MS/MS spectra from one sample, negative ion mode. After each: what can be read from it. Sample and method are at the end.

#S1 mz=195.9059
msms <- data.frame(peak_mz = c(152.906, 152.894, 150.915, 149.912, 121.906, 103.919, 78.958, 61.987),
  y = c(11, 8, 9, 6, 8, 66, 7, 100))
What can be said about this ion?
Likely inorganic or metal-containing ion. (p = 0.80) The spectrum may be mixed. Observed at 4.4 min. Energy setting: 30.

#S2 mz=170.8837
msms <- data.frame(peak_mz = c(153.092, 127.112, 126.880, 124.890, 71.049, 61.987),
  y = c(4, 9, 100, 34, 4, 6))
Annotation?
Likely inorganic or metal-containing ion. (p = 0.80) The spectrum may be mixed. Observed at 4.4 min. Energy setting: 30.

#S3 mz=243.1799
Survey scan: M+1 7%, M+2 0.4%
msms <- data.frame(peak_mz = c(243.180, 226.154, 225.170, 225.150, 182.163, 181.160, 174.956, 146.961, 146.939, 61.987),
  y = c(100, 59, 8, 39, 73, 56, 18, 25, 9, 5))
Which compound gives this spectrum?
Ion formula probably C13H24NO3-. The selected precursor is its M+1 isotope peak. Observed at 4.4 min. Energy setting: 30.

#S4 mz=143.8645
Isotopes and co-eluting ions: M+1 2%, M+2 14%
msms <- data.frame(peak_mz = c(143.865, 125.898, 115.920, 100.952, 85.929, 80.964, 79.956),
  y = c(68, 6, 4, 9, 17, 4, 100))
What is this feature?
Likely inorganic or metal-containing ion. (p = 0.80). Observed at 4.4 min. Energy setting: 30.

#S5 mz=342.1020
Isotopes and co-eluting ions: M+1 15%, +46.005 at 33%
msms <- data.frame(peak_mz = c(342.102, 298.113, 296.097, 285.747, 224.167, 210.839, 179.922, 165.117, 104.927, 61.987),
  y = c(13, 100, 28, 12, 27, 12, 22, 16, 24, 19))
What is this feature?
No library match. Ranked ion formulas (unconfirmed): C18H17ClN3O2- (score 0.40, explains 49%); C15H20NO6S- (score 0.19, explains 43%). Precursor loses CO2 to 298.113. Observed at 4.4 min. Energy setting: 30.

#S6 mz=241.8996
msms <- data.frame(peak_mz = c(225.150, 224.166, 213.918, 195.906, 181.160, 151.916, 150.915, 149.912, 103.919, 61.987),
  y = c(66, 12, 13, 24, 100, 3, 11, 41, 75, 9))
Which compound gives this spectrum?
Likely inorganic or metal-containing ion. This scan alone may not settle the call. (p = 0.78) The spectrum may be mixed. Observed at 4.4 min. Energy setting: 30.

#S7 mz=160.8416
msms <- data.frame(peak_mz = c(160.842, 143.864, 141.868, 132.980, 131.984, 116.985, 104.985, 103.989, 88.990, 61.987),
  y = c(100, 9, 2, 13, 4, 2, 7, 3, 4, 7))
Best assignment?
Likely inorganic or metal-containing ion. (p = 0.80). Observed at 4.4 min. Energy setting: 30.

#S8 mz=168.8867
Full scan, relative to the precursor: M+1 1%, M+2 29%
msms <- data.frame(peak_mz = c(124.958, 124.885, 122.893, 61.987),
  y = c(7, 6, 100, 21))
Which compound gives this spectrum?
Likely inorganic or metal-containing ion. (p = 0.80). Observed at 4.4 min. Energy setting: 30.

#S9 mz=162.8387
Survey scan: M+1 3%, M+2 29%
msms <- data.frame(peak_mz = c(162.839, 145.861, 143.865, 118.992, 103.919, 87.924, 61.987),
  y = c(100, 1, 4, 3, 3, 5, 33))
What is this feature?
Likely inorganic or metal-containing ion. (p = 0.80). Observed at 4.4 min. Energy setting: 30.

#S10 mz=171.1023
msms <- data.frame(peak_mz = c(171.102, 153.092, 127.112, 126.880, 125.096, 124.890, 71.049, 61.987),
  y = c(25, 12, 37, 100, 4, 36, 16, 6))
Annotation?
Ion formula probably C9H15O3-. The call may need more than this one scan. Much of the strong signal is not assigned to this ion. The spectrum may be mixed. Observed at 4.4 min. Energy setting: 30.

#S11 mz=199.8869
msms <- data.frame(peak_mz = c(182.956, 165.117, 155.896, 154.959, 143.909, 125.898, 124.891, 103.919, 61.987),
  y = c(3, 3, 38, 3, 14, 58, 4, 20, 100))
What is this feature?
Likely inorganic or metal-containing ion. (p = 0.80). Observed at 4.4 min. Energy setting: 30.

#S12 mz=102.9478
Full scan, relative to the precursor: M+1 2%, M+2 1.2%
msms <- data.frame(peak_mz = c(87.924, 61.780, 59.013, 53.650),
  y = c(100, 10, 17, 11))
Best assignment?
Likely inorganic or metal-containing ion. This scan alone may not settle the call. (p = 0.78). Observed at 4.4 min. Energy setting: 30.

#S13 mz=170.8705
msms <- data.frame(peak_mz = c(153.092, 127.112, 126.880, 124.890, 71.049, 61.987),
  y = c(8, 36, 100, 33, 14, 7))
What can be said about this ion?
Likely inorganic or metal-containing ion. (p = 0.80) The spectrum may be mixed. Observed at 4.4 min. Energy setting: 30.

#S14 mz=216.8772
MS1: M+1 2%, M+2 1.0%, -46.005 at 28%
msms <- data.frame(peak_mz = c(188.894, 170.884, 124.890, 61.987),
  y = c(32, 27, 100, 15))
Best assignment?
Likely inorganic or metal-containing ion. (p = 0.80). Observed at 4.5 min. Energy setting: 30.

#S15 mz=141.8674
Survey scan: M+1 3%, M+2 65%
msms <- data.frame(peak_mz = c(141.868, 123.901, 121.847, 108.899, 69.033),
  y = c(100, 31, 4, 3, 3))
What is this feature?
Likely inorganic or metal-containing ion. (p = 0.65). Observed at 4.5 min. Energy setting: 30.

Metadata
Sample origin: Homo sapiens
Instrument: Thermo Q Exactive Orbitrap
Run details: treatment: normoxia (control); time: 24 h; method: negative mode, reversed phase; strain: 5637 bladder cancer cell line; material: cultured cells; chromatography: Reversed phase; Acquity UPLC HSS T3 (150 x 2.1mm,1.8um)
Dataset: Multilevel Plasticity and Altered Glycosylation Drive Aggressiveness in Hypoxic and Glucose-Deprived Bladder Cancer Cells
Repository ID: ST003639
